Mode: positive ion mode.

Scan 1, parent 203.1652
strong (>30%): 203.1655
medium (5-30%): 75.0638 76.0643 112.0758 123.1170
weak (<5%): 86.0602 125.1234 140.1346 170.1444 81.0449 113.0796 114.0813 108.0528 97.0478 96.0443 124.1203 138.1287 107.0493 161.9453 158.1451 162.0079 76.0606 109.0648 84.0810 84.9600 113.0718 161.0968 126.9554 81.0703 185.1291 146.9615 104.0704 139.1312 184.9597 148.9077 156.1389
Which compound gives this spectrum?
Fragments with one fitting formula: 156.1389 C9H18NO+, 138.1287 C9H16N+. No confident formula. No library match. Elutes at 0.7 min.

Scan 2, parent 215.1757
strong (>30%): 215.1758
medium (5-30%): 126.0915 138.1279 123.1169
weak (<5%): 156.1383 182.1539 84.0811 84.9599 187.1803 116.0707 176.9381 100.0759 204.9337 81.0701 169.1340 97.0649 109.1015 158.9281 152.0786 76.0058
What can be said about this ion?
Tentatively N-(1-hydroxy-2,2,6,6-tetramethylpiperidin-4-yl)acetamide, CC(=O)NC1CC(C)(C)N(O)C(C)(C)C1 (C11H22N2O2, [M+H]+). Elutes at 0.7 min.
Assigned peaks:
  215.1758 precursor
  187.1803 C10H23N2O+ loss of CO
  169.1340 C9H17N2O+ loss of C2H6O
  156.1383 C9H18NO+ loss of C2H5NO
  138.1279 C9H16N+ loss of C2H7NO2
  126.0915 C7H12NO+ loss of C4H11NO
  123.1169 C9H15+ loss of C2H8N2O2
  116.0707 C5H10NO2+ loss of C6H13N
  109.1015 C8H13+
  100.0759 C5H10NO+
  97.0649 C6H9O+
  84.0811 C5H10N+
  81.0701 C6H9+
Ranked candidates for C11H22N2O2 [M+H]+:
  N-(1-hydroxy-2,2,6,6-tetramethylpiperidin-4-yl)acetamide, CC(=O)NC1CC(C)(C)N(O)C(C)(C)C1 62%
  N-(1-hydroxy-2,2,6,6-tetramethylpiperidin-3-yl)acetamide, CC(=O)NC1CCC(C)(C)N(O)C1(C)C 3%
  N-(1-hydroxy-2,2,5,6-tetramethylpiperidin-4-yl)acetamide, CC(=O)NC1CC(C)(C)N(O)C(C)C1C 3%
  not listed 32%

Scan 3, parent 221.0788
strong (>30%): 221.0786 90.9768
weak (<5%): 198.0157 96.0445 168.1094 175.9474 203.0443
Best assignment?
Best ion formula, uncertain: C10H14NaO4+. This ion alone may not settle the call. Elutes at 1.6 min.

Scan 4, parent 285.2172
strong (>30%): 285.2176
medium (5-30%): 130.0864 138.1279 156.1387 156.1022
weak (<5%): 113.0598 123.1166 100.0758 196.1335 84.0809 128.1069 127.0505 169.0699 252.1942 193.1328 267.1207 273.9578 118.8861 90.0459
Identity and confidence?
Ion C15H29N2O3+, likely [M+H]+ of C15H28N2O3; structure open. Elutes at 1.8 min.
Assigned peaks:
  285.2176 precursor
  196.1335 C11H18NO2+ loss of C4H11NO
  156.1387 C9H18NO+
  156.1022 C8H14NO2+
  138.1279 C9H16N+
  130.0864 C6H12NO2+
  128.1069 C7H14NO+
  127.0505 C5H7N2O2+
  123.1166 C9H15+
  113.0598 C6H9O2+
  100.0758 C5H10NO+
  84.0809 C5H10N+

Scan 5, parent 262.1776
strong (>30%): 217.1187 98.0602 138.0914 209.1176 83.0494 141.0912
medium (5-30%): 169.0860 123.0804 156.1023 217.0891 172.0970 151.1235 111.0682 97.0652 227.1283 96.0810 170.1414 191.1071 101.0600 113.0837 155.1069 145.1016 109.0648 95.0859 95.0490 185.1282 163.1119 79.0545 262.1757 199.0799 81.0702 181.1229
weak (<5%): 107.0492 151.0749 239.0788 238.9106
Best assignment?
Losses from the precursor: C2H7N to 217.1187. Fragments with one fitting formula: 156.1023 C8H14NO2+, 155.1069 C9H15O2+, 141.0912 C8H13O2+, 101.0600 C5H9O2+, 98.0602 C5H8NO+, 97.0652 C6H9O+, 96.0810 C6H10N+, 95.0859 C7H11+, 83.0494 C5H7O+, 81.0702 C6H9+, 79.0545 C6H7+. No confident formula. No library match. Elutes at 1.8 min.

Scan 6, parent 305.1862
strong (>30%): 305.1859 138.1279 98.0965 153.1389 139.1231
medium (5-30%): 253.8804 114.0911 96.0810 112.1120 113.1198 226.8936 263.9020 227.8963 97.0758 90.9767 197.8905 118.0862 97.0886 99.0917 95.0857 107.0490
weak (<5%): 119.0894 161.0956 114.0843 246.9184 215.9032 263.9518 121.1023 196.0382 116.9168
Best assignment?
Best ion formula, uncertain: C17H25N2O3+. Elutes at 2.1 min.
Assigned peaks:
  305.1859 precursor
  161.0956 C11H13O+
  153.1389 C9H17N2+
  139.1231 C8H15N2+
  138.1279 C9H16N+
  118.0862 C5H12NO2+
  114.0911 C6H12NO+
  112.1120 C7H14N+
  107.0490 C7H7O+
  99.0917 C5H11N2+
  98.0965 C6H12N+
  97.0758 C5H9N2+
  96.0810 C6H10N+
  95.0857 C7H11+

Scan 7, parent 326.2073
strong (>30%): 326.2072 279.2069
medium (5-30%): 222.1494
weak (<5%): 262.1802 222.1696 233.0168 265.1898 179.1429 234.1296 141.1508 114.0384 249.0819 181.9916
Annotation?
Ranked ion formulas (unconfirmed): C16H28N3O4+ (score 0.88, explains 74%). The first would be C16H27N3O4 as [M+H]+. Assuming C16H28N3O4+: peaks explained: 222.1696 C10H24NO4+, 222.1494 C13H20NO2+. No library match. Elutes at 2.2 min.

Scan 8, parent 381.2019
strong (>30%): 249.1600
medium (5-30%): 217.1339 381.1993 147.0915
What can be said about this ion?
Best ion formula, uncertain: C19H29N2O6+. Elutes at 2.2 min.
Assigned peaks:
  381.1993 precursor
  249.1600 C14H21N2O2+
  217.1339 C13H17N2O+
  147.0915 C9H11N2+
Ranked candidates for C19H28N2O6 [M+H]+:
  CCCCCCCCc1cc2cn(C3OC(CO)C(O)C3O)c(=O)nc2o1 9%
  CCCCCCCCC#Cc1cn(C2OC(CO)C(O)C2O)c(=O)[nH]c1=O 5%
  not listed 86%

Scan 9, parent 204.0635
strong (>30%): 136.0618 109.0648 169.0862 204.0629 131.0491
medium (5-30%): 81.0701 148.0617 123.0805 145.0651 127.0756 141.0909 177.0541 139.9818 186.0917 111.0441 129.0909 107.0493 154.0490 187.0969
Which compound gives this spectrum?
Ion formula C9H11NNaO3+; adduct and structure open. This ion alone may not settle the call. Elutes at 2.2 min.

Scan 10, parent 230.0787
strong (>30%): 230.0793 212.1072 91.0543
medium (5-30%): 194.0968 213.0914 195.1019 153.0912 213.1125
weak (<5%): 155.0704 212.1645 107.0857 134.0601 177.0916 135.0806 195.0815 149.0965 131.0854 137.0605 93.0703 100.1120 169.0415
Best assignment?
Fragments with one fitting formula: 155.0704 C8H11O3+, 91.0543 C7H7+. No confident formula. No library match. Elutes at 2.2 min.

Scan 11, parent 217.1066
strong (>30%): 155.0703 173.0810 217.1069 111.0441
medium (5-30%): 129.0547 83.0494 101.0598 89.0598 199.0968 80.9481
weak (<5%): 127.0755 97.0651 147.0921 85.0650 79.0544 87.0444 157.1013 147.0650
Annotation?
Tentatively Lactone G (AA-DEG), O=C1CCCCC(=O)OCCOCCO1 (C10H16O5, [M+H]+). Elutes at 2.3 min.
Assigned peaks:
  217.1069 precursor
  199.0968 C10H15O4+ loss of H2O
  173.0810 C8H13O4+ loss of C2H4O
  155.0703 C8H11O3+ loss of C2H6O2
  129.0547 C6H9O3+ loss of C4H8O2
  127.0755 C7H11O2+ loss of C3H6O3
  111.0441 C6H7O2+
  101.0598 C5H9O2+
  97.0651 C6H9O+
  89.0598 C4H9O2+
  83.0494 C5H7O+
Ranked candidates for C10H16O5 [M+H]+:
  Lactone G (AA-DEG), O=C1CCCCC(=O)OCCOCCO1 62%
  not listed 38%

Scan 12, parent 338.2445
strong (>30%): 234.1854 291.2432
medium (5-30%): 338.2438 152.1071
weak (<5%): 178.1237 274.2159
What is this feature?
Ranked ion formulas (unconfirmed): C18H32N3O3+ (score 0.70, explains 85%); C16H37NO4P+ (score 0.09, explains 76%). The first would be C18H31N3O3 as [M+H]+. Assuming C18H32N3O3+: fragments: 234.1854 C15H24NO+, 152.1071 C9H14NO+. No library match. Elutes at 2.4 min.

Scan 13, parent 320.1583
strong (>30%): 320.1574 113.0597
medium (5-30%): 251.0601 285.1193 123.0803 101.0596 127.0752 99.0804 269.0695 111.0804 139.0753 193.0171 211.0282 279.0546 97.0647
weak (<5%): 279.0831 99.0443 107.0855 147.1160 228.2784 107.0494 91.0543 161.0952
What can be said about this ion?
Fragments with one fitting formula: 147.1160 C11H15+, 107.0855 C8H11+, 107.0494 C7H7O+, 99.0443 C5H7O2+, 91.0543 C7H7+. No confident formula. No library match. Elutes at 2.4 min.

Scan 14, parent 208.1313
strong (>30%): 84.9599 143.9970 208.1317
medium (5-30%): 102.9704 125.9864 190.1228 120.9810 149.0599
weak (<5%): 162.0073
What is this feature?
Best ion formula, uncertain: C10H19NNaO2+. This ion alone may not settle the call. Much of the strong signal is not assigned to this ion. Elutes at 2.5 min.

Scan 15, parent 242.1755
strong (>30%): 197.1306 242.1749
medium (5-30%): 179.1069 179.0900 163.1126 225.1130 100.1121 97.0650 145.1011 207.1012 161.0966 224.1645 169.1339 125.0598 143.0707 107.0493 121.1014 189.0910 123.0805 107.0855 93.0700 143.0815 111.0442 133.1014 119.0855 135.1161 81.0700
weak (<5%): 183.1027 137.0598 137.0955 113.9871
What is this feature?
Best ion formula, uncertain: C13H24NO3+. Elutes at 2.5 min.
Assigned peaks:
  242.1749 precursor
  224.1645 C13H22NO2+ loss of H2O
  179.1069 C11H15O2+ loss of C2H9NO
  163.1126 C11H15O+ loss of C2H9NO2
  161.0966 C11H13O+ loss of C2H11NO2
  145.1011 C11H13+ loss of C2H11NO3
  143.0707 C7H11O3+ loss of C6H13N
  137.0955 C9H13O+
  135.1161 C10H15+
  133.1014 C10H13+
  125.0598 C7H9O2+
  123.0805 C8H11O+
  121.1014 C9H13+
  119.0855 C9H11+
  111.0442 C6H7O2+
  107.0855 C8H11+
  107.0493 C7H7O+
  100.1121 C6H14N+
  97.0650 C6H9O+
  93.0700 C7H9+
  81.0700 C6H9+

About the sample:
Species: Marinobacter
MS platform: Q Exactive
Preparation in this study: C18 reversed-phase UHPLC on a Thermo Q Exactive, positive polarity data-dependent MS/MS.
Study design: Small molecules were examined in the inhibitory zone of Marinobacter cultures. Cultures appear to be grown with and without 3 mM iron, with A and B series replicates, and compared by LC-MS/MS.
Data set: Bacterial inhibitory zone exp 20190118
